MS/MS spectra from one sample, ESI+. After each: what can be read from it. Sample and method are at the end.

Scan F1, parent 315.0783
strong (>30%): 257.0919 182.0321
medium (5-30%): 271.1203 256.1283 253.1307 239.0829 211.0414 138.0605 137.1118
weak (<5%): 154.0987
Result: Tentative composition C10H16N2NaO8+. A better scan would help confirm this. Much of the strong signal is not assigned to this ion. Retention time: 124 s.

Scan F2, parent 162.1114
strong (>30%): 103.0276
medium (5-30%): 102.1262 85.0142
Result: Tentative composition C7H16NO3+. A better scan would help confirm this. Retention time: 124 s.

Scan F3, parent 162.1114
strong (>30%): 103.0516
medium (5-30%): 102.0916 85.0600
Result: Tentative composition C7H16NO3+. A better scan would help confirm this. Much of the strong signal is not assigned to this ion. Retention time: 123 s.

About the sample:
Acquired on: LTQ Orbitrap Velos (Thermo Scientific)
Preparation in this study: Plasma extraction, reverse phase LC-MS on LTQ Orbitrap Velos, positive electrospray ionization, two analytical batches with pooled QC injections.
Run type: pooled QC
Project: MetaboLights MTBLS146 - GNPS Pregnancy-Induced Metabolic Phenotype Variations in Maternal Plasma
